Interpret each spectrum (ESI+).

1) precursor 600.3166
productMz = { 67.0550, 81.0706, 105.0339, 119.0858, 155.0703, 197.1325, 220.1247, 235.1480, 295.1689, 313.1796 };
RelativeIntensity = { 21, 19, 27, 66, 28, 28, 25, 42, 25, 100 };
ann = ["C5H7+", "C6H9+", "C7H5O+", "C9H11+", "C8H11O3+", "C15H17+", "C17H16+•", "C18H19+", "C20H23O2+", "C20H25O3+"]
Assignment: Tentative composition C33H46NO9+. Estimated probability 0.60. Energy setting: 27.5.
Ranked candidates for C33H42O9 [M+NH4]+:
  CC(=O)OC1CC(=O)C(C)(C)C=CC(C)C(OC(C)=O)C2(OC(C)=O)CC(C)C(OC(=O)c3ccccc3)C2C=C1C (0.36)
  something else (0.64)

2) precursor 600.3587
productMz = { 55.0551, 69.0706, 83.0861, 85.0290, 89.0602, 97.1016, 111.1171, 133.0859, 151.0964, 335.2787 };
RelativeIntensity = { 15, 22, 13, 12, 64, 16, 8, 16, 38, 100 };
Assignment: Formula candidates: C27H54NO13+ (score 0.65, explains 85%). The first would be C27H50O13 as [M+NH4]+. Assuming C27H54NO13+: fragment formulas: 335.2787 C18H39O5+, 151.0964 C6H15O4+, 133.0859 C6H13O3+, 111.1171 C8H15+, 97.1016 C7H13+, 89.0602 C4H9O2+, 85.0290 C4H5O2+, 83.0861 C6H11+, 69.0706 C5H9+, 55.0551 C4H7+. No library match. Energy setting: 27.5.

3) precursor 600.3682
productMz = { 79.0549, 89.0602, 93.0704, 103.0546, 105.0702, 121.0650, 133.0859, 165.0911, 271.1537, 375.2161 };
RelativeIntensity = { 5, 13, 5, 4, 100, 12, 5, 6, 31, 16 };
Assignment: Formula candidates: C38H50NO5+ (score 0.71, explains 97%). Assuming C38H50NO5+: main product ions: 375.2161 C22H31O5+, 271.1537 C14H23O5+, 165.0911 C10H13O2+, 121.0650 C8H9O+, 105.0702 C8H9+, 103.0546 C8H7+, 93.0704 C7H9+, 79.0549 C6H7+. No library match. Energy setting: 27.5.

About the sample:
Source given for the study: Scutellaria barbata
Mass spectrometer: Q Exactive
Title: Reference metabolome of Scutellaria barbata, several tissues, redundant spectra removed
